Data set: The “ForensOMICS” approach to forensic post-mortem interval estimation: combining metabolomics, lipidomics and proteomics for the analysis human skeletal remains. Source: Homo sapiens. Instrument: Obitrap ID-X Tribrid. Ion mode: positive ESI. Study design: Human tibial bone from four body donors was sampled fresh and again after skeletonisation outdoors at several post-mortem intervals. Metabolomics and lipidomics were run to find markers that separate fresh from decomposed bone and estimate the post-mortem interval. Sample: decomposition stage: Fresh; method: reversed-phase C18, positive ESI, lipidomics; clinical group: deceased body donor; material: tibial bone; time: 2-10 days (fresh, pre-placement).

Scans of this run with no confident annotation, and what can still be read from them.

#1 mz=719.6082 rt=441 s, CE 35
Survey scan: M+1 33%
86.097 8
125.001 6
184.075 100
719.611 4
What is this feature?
Ion C40H84N2O6P+, likely [M+H]+ of C40H83N2O6P; structure open. Likely class: Sphingolipids. (p = 0.89).
Peak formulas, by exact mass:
  719.611 precursor
  184.075 C12H10NO+
  125.001 C2H6O4P+
  86.097 C5H12N+

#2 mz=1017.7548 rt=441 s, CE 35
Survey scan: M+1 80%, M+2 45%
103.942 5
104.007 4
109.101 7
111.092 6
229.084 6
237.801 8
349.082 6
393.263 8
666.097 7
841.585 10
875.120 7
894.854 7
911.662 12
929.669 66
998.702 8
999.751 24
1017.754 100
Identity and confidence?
Low-mass fragments fit 111.092 C6H11N2+, 109.101 C8H13+.

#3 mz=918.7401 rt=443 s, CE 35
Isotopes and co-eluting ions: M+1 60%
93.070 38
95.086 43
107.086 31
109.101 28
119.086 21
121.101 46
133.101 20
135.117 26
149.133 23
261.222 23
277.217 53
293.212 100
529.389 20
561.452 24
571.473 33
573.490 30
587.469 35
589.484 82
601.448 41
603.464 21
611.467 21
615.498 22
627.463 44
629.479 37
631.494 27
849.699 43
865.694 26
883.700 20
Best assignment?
Ion formula probably C55H100NO9+.
Peak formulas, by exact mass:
  883.700 C55H95O8+
  865.694 C55H93O7+
  631.494 C39H67O6+
  629.479 C39H65O6+
  615.498 C39H67O5+
  603.464 C37H63O6+
  601.448 C37H61O6+
  589.484 C37H65O5+
  587.469 C37H63O5+
  573.490 C37H65O4+
  571.473 C37H63O4+
  561.452 C35H61O5+
  529.389 C33H53O5+
  293.212 C18H29O3+
  277.217 C18H29O2+
  261.222 C18H29O+
  149.133 C11H17+
  133.101 C10H13+
  119.086 C9H11+
  109.101 C8H13+
  107.086 C8H11+
  95.086 C7H11+
  93.070 C7H9+

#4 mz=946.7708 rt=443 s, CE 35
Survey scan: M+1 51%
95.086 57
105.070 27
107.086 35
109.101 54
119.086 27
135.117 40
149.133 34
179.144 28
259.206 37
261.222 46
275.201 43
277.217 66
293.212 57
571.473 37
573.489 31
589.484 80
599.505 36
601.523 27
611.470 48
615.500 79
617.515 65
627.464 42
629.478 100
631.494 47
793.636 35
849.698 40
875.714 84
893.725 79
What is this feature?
Ion formula probably C57H104NO9+. This scan alone may not settle the call. (p = 0.70).
Peak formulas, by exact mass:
  893.725 C57H97O7+
  875.714 C57H95O6+
  849.698 C55H93O6+
  631.494 C39H67O6+
  629.478 C39H65O6+
  617.515 C39H69O5+
  615.500 C39H67O5+
  599.505 C39H67O4+
  589.484 C37H65O5+
  573.489 C37H65O4+
  571.473 C37H63O4+
  293.212 C18H29O3+
  277.217 C18H29O2+
  275.201 C18H27O2+
  261.222 C18H29O+
  259.206 C18H27O+
  179.144 C12H19O+
  149.133 C11H17+
  119.086 C9H11+
  109.101 C8H13+
  107.086 C8H11+
  105.070 C8H9+
  95.086 C7H11+

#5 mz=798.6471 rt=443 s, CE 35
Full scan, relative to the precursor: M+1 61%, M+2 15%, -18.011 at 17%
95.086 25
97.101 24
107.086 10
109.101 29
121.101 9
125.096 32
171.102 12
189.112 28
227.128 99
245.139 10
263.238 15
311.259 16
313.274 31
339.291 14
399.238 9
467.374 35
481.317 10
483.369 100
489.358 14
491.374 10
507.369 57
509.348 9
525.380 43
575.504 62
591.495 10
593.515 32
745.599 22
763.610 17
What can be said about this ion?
Ion formula probably C46H88NO9+. (p = 0.69).
Peak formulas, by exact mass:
  763.610 C46H83O8+
  745.599 C46H81O7+
  593.515 C37H69O5+
  575.504 C37H67O4+
  525.380 C30H53O7+
  483.369 C28H51O6+
  467.374 C28H51O5+
  399.238 C21H35O7+
  339.291 C21H39O3+
  313.274 C19H37O3+
  311.259 C19H35O3+
  263.238 C18H31O+
  245.139 C12H21O5+
  227.128 C12H19O4+
  189.112 C9H17O4+
  171.102 C9H15O3+
  125.096 C8H13O+
  109.101 C8H13+
  107.086 C8H11+
  97.101 C7H13+
  95.086 C7H11+

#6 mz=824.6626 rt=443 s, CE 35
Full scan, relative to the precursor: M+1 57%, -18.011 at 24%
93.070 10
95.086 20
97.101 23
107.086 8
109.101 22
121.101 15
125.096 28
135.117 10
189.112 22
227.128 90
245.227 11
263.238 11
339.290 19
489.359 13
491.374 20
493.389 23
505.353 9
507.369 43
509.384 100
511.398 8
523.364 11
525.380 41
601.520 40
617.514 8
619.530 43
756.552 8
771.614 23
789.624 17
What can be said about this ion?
Ion formula probably C48H90NO9+.
Peak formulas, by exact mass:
  789.624 C48H85O8+
  771.614 C48H83O7+
  619.530 C39H71O5+
  617.514 C39H69O5+
  601.520 C39H69O4+
  525.380 C30H53O7+
  523.364 C30H51O7+
  511.398 C30H55O6+
  509.384 C30H53O6+
  507.369 C30H51O6+
  493.389 C30H53O5+
  491.374 C30H51O5+
  339.290 C21H39O3+
  263.238 C18H31O+
  245.227 C18H29+
  227.128 C12H19O4+
  189.112 C9H17O4+
  125.096 C8H13O+
  109.101 C8H13+
  107.086 C8H11+
  97.101 C7H13+
  95.086 C7H11+
  93.070 C7H9+

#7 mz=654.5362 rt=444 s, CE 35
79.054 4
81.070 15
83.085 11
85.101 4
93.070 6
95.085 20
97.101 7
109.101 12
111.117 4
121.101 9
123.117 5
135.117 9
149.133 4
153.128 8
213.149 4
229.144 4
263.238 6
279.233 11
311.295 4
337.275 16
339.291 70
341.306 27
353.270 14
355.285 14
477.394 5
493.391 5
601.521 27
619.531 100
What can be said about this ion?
Low-mass fragments fit 153.128 C10H17O+, 123.117 C9H15+, 109.101 C8H13+, 97.101 C7H13+, 95.085 C7H11+, 93.070 C7H9+, 83.085 C6H11+, 81.070 C6H9+.

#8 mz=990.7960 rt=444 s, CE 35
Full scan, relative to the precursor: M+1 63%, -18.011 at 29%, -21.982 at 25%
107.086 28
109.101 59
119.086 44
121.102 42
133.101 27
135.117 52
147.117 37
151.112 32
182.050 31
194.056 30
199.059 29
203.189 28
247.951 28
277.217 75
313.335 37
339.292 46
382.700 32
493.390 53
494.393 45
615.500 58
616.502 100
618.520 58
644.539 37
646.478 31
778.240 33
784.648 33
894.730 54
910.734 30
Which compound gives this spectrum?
Low-mass fragments fit 151.112 C10H15O+, 147.117 C11H15+, 133.101 C10H13+, 119.086 C9H11+, 109.101 C8H13+, 107.086 C8H11+.

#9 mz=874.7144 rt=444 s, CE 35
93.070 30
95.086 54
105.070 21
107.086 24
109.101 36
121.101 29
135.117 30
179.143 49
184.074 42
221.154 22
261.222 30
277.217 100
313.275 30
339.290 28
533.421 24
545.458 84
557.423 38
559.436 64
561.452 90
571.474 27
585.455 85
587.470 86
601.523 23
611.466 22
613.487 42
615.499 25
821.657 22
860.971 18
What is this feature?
Low-mass fragments fit 109.101 C8H13+, 107.086 C8H11+, 105.070 C8H9+, 95.086 C7H11+, 93.070 C7H9+.

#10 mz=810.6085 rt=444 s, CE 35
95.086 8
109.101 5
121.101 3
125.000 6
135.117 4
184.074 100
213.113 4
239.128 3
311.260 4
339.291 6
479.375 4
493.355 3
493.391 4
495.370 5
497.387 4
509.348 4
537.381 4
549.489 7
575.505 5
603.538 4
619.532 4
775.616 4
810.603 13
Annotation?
Low-mass fragments fit 109.101 C8H13+, 95.086 C7H11+. The spectrum may be mixed.

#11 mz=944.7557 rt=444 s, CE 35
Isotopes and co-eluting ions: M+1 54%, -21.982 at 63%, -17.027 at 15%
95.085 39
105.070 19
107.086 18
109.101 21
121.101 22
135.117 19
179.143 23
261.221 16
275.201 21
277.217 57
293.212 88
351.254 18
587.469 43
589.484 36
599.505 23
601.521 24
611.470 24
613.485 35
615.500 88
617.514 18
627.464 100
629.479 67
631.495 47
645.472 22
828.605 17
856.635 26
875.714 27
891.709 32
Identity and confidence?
Ion C57H102NO9+, likely [M+NH4]+ of C57H98O9; structure open. (p = 0.88).
Peak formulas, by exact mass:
  891.709 C57H95O7+
  645.472 C39H65O7+
  631.495 C39H67O6+
  629.479 C39H65O6+
  627.464 C39H63O6+
  617.514 C39H69O5+
  615.500 C39H67O5+
  613.485 C39H65O5+
  611.470 C39H63O5+
  601.521 C39H69O4+
  599.505 C39H67O4+
  589.484 C37H65O5+
  587.469 C37H63O5+
  351.254 C21H35O4+
  293.212 C18H29O3+
  277.217 C18H29O2+
  275.201 C18H27O2+
  261.221 C18H29O+
  179.143 C12H19O+
  109.101 C8H13+
  107.086 C8H11+
  105.070 C8H9+
  95.085 C7H11+

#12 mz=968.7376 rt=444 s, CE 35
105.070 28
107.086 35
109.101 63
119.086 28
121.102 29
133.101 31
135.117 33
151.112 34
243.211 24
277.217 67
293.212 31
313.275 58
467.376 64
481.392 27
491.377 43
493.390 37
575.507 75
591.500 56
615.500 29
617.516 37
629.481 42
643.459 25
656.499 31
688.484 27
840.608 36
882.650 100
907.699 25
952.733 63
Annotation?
Low-mass fragments fit 151.112 C10H15O+, 133.101 C10H13+, 119.086 C9H11+, 109.101 C8H13+, 107.086 C8H11+, 105.070 C8H9+. The spectrum may be mixed.

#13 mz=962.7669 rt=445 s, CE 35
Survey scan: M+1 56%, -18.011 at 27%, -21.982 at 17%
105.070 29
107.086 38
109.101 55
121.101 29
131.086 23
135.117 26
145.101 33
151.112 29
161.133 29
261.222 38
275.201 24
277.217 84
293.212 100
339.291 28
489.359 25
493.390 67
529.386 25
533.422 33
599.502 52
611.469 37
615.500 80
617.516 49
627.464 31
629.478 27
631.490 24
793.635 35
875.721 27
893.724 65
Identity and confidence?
Ion formula probably C57H104NO10+. Another ion of the same compound would help confirm this. (p = 0.65).
Peak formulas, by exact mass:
  875.721 C53H97NO8+•
  629.478 C39H65O6+
  617.516 C39H69O5+
  615.500 C39H67O5+
  599.502 C39H67O4+
  533.422 C33H57O5+
  493.390 C30H53O5+
  489.359 C30H49O5+
  339.291 C21H39O3+
  293.212 C18H29O3+
  277.217 C18H29O2+
  275.201 C18H27O2+
  261.222 C18H29O+
  161.133 C12H17+
  151.112 C10H15O+
  145.101 C11H13+
  131.086 C10H11+
  109.101 C8H13+
  107.086 C8H11+
  105.070 C8H9+

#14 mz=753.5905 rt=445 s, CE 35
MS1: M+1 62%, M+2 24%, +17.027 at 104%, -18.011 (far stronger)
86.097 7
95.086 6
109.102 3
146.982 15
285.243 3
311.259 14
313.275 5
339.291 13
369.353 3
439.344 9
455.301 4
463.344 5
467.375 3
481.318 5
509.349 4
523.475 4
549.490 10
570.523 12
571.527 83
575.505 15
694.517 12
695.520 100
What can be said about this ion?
Probably SM 36:1;O2, C41H83N2O6P, as [M+Na]+. (p = 0.84).
Peak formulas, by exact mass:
  694.517 C38H74NNaO6P+
  509.349 C26H51N2NaO4P+
  481.318 C24H47N2NaO4P+
  146.982 C2H5NaO4P+
  95.086 C7H11+
  86.097 C5H12N+

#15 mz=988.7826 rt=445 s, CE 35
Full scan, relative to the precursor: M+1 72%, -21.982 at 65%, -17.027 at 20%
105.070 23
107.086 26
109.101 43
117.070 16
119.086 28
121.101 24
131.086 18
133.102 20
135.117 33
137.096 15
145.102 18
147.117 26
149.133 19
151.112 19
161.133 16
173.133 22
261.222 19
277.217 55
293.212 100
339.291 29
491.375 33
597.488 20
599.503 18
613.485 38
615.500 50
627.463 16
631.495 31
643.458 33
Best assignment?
Ion formula probably C59H106NO10+. (p = 0.55).
Peak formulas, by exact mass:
  643.458 C39H63O7+
  631.495 C39H67O6+
  627.463 C39H63O6+
  615.500 C39H67O5+
  613.485 C39H65O5+
  599.503 C39H67O4+
  597.488 C39H65O4+
  491.375 C30H51O5+
  339.291 C24H37N+•
  293.212 C18H29O3+
  277.217 C18H29O2+
  261.222 C18H29O+
  173.133 C13H17+
  161.133 C12H17+
  151.112 C10H15O+
  149.133 C11H17+
  147.117 C11H15+
  145.102 C11H13+
  137.096 C9H13O+
  133.102 C10H13+
  131.086 C10H11+
  119.086 C9H11+
  117.070 C9H9+
  109.101 C8H13+
  107.086 C8H11+
  105.070 C8H9+

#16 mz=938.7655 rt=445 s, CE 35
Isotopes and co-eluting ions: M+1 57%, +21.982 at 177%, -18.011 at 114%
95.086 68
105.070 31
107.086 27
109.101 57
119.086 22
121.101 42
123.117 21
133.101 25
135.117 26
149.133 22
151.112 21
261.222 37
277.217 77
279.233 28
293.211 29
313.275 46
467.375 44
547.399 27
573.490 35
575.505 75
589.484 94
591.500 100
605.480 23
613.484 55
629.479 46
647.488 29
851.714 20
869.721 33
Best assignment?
Low-mass fragments fit 151.112 C10H15O+, 149.133 C11H17+, 133.101 C10H13+, 123.117 C9H15+, 119.086 C9H11+, 109.101 C8H13+, 107.086 C8H11+, 105.070 C8H9+, 95.086 C7H11+.

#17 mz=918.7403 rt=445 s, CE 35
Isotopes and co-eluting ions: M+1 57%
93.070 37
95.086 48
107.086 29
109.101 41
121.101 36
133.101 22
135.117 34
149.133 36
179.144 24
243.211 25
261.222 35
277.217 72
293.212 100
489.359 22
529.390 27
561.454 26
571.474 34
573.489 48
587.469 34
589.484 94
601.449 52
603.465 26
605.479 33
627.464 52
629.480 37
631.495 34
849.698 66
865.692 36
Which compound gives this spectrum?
Ion formula probably C55H100NO9+.
Peak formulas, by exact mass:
  865.692 C55H93O7+
  631.495 C39H67O6+
  629.480 C39H65O6+
  605.479 C37H65O6+
  603.465 C37H63O6+
  601.449 C37H61O6+
  589.484 C37H65O5+
  587.469 C37H63O5+
  573.489 C37H65O4+
  571.474 C37H63O4+
  529.390 C33H53O5+
  489.359 C30H49O5+
  293.212 C18H29O3+
  277.217 C18H29O2+
  261.222 C18H29O+
  243.211 C18H27+
  179.144 C12H19O+
  149.133 C11H17+
  133.101 C10H13+
  109.101 C8H13+
  107.086 C8H11+
  95.086 C7H11+
  93.070 C7H9+

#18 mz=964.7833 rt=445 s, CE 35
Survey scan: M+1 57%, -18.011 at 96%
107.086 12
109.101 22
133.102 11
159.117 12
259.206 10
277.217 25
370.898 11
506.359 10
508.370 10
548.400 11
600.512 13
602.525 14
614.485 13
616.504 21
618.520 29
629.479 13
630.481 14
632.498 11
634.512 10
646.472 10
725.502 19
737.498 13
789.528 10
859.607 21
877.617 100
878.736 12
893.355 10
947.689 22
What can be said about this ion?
Ion formula probably C57H106NO10+. Another ion of the same compound would help confirm this.

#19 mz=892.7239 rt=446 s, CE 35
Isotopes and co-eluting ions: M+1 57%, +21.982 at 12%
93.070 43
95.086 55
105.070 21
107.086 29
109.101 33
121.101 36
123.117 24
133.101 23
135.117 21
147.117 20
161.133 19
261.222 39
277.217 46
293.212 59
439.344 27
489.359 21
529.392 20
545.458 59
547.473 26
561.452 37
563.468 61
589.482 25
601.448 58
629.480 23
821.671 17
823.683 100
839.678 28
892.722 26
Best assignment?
Ion formula probably C53H98NO9+. Another ion of the same compound would help confirm this. (p = 0.55).
Peak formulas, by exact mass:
  892.722 precursor
  839.678 C53H91O7+
  589.482 C37H65O5+
  563.468 C35H63O5+
  561.452 C35H61O5+
  547.473 C35H63O4+
  545.458 C35H61O4+
  489.359 C30H49O5+
  439.344 C29H45NO2+•
  293.212 C18H29O3+
  277.217 C18H29O2+
  261.222 C18H29O+
  161.133 C12H17+
  147.117 C11H15+
  133.101 C10H13+
  123.117 C9H15+
  109.101 C8H13+
  107.086 C8H11+
  105.070 C8H9+
  95.086 C7H11+
  93.070 C7H9+
